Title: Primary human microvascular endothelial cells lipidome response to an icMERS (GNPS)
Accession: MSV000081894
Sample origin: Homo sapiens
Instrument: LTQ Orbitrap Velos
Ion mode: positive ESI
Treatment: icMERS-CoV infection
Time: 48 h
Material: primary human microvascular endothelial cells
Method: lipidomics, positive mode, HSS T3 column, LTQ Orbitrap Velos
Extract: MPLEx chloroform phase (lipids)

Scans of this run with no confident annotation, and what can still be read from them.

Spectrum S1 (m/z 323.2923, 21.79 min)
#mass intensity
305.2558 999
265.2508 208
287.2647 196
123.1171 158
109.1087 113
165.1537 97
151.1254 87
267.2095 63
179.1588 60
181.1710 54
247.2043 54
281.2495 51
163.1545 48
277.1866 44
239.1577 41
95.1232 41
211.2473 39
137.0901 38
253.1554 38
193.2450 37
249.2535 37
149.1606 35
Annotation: Ion formula C21H39O2+; adduct and structure open. This scan alone may not settle the call. Some main peaks are unassigned, so the spectrum may be mixed.

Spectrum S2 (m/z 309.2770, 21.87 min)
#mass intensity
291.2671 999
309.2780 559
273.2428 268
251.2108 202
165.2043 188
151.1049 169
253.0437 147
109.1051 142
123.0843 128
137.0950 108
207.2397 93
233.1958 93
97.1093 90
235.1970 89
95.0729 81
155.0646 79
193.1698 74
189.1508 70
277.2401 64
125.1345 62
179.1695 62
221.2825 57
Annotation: Ion formula C20H37O2+; adduct and structure open.

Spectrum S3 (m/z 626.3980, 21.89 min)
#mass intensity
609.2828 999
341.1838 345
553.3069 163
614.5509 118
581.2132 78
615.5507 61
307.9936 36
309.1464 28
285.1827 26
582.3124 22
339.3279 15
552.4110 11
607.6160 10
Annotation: Ion formula C37H56NO7+; adduct and structure open. This scan alone may not settle the call. Some main peaks are unassigned, so the spectrum may be mixed.

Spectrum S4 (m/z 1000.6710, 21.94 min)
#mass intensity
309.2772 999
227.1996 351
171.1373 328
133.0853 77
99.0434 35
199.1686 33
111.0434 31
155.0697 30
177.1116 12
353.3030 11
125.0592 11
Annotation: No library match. No formula scored well. Small ions: 171.1373 C10H19O2+, 133.0853 C6H13O3+.

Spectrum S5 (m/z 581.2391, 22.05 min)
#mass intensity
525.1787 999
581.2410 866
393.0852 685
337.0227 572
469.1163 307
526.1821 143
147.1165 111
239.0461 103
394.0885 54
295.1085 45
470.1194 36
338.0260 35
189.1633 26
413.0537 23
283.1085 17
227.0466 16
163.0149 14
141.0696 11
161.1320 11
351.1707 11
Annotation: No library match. Candidate ion formulas, none certain: C23H42NaO15+ 0.25. Precursor loses C4H8 to 525.1787. Small ions: 147.1165 C11H15+.

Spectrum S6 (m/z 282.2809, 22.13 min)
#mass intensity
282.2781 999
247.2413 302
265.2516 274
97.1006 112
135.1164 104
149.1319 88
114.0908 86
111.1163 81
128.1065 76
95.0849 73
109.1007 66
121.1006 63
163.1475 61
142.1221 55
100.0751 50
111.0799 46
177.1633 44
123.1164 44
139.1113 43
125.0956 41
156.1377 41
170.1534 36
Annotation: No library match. No formula scored well.

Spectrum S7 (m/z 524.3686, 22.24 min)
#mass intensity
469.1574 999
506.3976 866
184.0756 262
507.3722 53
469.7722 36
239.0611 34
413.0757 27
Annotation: Ion formula C26H55NO7P+; adduct and structure open. Some main peaks are unassigned, so the spectrum may be mixed.

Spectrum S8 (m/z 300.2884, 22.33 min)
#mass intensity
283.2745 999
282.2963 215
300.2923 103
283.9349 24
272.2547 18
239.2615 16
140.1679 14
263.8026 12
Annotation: Ion formula C18H38NO2+; adduct and structure open. Some main peaks are unassigned, so the spectrum may be mixed.

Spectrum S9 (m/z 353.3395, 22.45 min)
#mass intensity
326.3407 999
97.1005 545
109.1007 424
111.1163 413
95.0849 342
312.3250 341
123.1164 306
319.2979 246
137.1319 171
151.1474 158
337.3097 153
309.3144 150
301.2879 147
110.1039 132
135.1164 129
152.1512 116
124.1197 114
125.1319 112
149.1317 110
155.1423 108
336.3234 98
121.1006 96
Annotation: Ion formula probably C23H45O2+.
Annotated peaks: m/z 95.0849 C7H11+; m/z 97.1005 C7H13+; m/z 109.1007 C8H13+; m/z 111.1163 C8H15+; m/z 121.1006 C9H13+; m/z 123.1164 C9H15+; m/z 125.1319 C9H17+; m/z 135.1164 C10H15+; m/z 137.1319 C10H17+; m/z 149.1317 C11H17+; m/z 151.1474 C11H19+; m/z 155.1423 C10H19O+; m/z 301.2879 C22H37+ (loss of CH8O2); m/z 309.3144 C21H41O+ (loss of C2H4O); m/z 319.2979 C22H39O+ (loss of CH6O); m/z 337.3097 C22H41O2+ (loss of CH4)

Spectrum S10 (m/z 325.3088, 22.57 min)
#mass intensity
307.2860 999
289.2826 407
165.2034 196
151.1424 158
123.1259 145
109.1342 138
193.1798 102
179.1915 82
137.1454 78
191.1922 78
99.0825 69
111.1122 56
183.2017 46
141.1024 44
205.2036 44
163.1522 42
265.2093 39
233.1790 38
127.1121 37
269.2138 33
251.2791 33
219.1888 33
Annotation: Ion formula C21H41O2+; adduct and structure open. This scan alone may not settle the call. Some main peaks are unassigned, so the spectrum may be mixed.

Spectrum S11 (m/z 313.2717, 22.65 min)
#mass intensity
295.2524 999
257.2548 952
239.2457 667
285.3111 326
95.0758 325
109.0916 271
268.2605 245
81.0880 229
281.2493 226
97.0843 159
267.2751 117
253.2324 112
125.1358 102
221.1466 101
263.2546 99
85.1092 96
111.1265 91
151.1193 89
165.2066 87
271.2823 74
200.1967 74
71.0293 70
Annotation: Ion formula C19H37O3+; adduct and structure open. This scan alone may not settle the call. Some main peaks are unassigned, so the spectrum may be mixed.

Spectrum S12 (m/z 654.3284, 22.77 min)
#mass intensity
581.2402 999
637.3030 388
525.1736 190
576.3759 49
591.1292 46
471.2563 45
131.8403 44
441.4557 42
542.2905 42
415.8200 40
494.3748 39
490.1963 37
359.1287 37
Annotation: Ion formula probably C33H54NO8P2+.
Annotated peaks: m/z 542.2905 C31H46NO3P2+; m/z 581.2402 C29H43O8P2+ (loss of C4H11N); m/z 637.3030 C33H51O8P2+ (loss of NH3)
Candidates for C33H50O8P2 [M+NH4]+, with the chance of each: CC(C)(C)c1ccc(OP2(=O)OCC3(CO2)COP(=O)(Oc2ccc(C(C)(C)C)cc2C(C)(C)C)OC3)c(C(C)(C)C)c1: 0.33; not listed: 0.67

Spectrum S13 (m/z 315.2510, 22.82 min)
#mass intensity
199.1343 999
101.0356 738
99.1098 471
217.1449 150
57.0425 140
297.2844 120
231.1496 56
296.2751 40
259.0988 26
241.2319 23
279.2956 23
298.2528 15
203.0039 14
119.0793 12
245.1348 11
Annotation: Ion formula C18H35O4+; adduct and structure open. This scan alone may not settle the call. Some main peaks are unassigned, so the spectrum may be mixed.

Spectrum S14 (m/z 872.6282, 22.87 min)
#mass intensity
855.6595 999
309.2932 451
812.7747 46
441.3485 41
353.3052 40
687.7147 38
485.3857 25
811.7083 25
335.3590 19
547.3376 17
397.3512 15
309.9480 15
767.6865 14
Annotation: Ion formula C44H90NO15+; adduct and structure open. This scan alone may not settle the call. Some main peaks are unassigned, so the spectrum may be mixed.

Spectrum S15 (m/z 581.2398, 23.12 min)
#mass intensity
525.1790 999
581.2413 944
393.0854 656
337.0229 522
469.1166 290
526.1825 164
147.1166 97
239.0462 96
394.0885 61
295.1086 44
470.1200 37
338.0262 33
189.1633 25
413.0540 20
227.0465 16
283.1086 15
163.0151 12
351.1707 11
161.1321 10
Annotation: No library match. No formula scored well. Precursor loses C4H8 to 525.1790. Small ions: 147.1166 C11H15+.

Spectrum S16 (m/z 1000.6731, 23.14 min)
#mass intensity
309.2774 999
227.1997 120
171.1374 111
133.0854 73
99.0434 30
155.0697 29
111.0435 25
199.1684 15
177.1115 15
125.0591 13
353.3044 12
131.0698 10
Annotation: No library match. No formula scored well. Small ions: 171.1374 C10H19O2+, 133.0854 C6H13O3+.

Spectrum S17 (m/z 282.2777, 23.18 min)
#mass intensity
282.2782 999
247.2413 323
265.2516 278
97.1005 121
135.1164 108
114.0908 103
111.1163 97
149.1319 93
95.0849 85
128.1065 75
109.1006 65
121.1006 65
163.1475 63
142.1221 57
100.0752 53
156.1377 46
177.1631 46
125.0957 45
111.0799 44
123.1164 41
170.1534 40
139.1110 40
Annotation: Tentatively the lipid FA 18:1 amide (C18H35NO, [M+H]+).
Annotated peaks: m/z 95.0849 C7H11+; m/z 97.1005 C7H13+; m/z 100.0752 C5H10NO+; m/z 109.1006 C8H13+; m/z 111.0799 C7H11O+; m/z 111.1163 C8H15+; m/z 114.0908 C6H12NO+; m/z 121.1006 C9H13+; m/z 123.1164 C9H15+; m/z 125.0957 C8H13O+; m/z 128.1065 C7H14NO+; m/z 135.1164 C10H15+; m/z 139.1110 C9H15O+; m/z 142.1221 C8H16NO+; m/z 149.1319 C11H17+; m/z 156.1377 C9H18NO+; m/z 170.1534 C10H20NO+; m/z 247.2413 C18H31+ (loss of H2O + NH3); m/z 265.2516 C18H33O+ (loss of NH3); m/z 282.2782 precursor

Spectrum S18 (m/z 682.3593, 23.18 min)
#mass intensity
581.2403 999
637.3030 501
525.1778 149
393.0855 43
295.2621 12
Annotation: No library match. Candidate ion formulas, none certain: C31H56NO15+ 0.75. Under C31H56NO15+: peaks explained: 637.3030 C29H49O15+, 581.2403 C25H41O15+, 525.1778 C21H33O15+, 393.0855 C11H21O15+. Precursor loses C2H7N to 637.3030.

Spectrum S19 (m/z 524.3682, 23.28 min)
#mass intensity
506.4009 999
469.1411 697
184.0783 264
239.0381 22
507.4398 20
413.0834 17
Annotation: Ion formula C26H55NO7P+; adduct and structure open. This scan alone may not settle the call. Some main peaks are unassigned, so the spectrum may be mixed.

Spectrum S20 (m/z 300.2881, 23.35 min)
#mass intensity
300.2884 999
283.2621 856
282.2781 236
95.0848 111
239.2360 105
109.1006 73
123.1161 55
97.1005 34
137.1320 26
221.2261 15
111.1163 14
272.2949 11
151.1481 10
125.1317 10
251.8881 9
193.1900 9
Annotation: Tentatively Palmitoylethanolamide, CCCCCCCCCCCCCCCC(=O)NCCO or a related isomer (C18H37NO2, [M+H]+).
Annotated peaks: m/z 95.0848 C7H11+; m/z 109.1006 C8H13+; m/z 123.1161 C9H15+; m/z 239.2360 C16H31O+ (loss of C2H7NO); m/z 282.2781 C18H36NO+ (loss of H2O); m/z 283.2621 C18H35O2+ (loss of NH3); m/z 300.2884 precursor
Candidates for C18H37NO2 [M+H]+, with the chance of each: Palmitoylethanolamide, CCCCCCCCCCCCCCCC(=O)NCCO: 0.52; 2-aminoethyl hexadecanoate, CCCCCCCCCCCCCCCC(=O)OCCN: 0.04; not listed: 0.44

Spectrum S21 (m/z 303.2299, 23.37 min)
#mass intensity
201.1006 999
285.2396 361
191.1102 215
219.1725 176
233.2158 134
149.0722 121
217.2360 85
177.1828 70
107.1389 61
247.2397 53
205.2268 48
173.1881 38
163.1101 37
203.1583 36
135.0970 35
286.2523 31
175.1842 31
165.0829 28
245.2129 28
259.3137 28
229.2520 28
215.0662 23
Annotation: Ion formula probably C20H31O2+. Some main peaks are unassigned, so the spectrum may be mixed.

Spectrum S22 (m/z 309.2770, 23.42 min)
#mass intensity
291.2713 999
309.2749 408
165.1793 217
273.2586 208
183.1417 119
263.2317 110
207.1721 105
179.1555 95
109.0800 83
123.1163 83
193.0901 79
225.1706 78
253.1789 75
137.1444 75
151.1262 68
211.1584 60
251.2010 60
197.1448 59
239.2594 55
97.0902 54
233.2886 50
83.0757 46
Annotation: Ion C20H37O2+, likely [M+H]+ of C20H36O2; structure open. Some main peaks are unassigned, so the spectrum may be mixed.
